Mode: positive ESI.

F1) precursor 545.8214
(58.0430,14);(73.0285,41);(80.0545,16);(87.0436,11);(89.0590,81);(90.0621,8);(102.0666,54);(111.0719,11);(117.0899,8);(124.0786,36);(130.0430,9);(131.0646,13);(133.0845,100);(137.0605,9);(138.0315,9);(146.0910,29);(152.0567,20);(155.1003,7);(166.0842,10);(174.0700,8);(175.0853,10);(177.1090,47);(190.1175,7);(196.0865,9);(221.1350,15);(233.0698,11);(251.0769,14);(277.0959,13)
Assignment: Fragments with one fitting formula: 146.0910 C5H12N3O2+, 133.0845 C6H13O3+, 89.0590 C4H9O2+. Commonly read as 133.0845 (polyethylene glycol unit), 89.0590 (polyethylene glycol unit), though other structures fit. tR 4.9 min.

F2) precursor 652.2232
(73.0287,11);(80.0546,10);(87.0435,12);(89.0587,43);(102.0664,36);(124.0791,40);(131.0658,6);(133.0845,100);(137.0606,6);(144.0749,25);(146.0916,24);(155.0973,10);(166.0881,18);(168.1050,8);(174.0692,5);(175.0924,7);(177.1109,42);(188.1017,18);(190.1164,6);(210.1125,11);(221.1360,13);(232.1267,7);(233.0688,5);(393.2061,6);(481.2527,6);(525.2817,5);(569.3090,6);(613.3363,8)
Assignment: Fragments with one fitting formula: 144.0749 C5H10N3O2+, 133.0845 C6H13O3+, 89.0587 C4H9O2+. Commonly read as 133.0845 (polyethylene glycol unit), 89.0587 (polyethylene glycol unit), though other structures fit. tR 5.0 min.

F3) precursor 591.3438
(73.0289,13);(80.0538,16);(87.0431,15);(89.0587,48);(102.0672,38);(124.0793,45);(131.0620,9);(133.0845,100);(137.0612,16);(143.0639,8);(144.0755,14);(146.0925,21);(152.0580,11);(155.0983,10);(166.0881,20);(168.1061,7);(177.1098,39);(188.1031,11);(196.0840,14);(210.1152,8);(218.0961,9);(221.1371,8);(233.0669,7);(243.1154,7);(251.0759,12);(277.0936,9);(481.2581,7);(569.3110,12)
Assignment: Fragments with one fitting formula: 133.0845 C6H13O3+, 89.0587 C4H9O2+, 87.0431 C4H7O2+. Commonly read as 133.0845 (polyethylene glycol unit), 89.0587 (polyethylene glycol unit), though other structures fit. tR 5.0 min.

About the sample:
Sample origin: Homo sapiens
Mass spectrometer: impact
Clinical group: inflammatory bowel disease
Material: intestinal biopsy
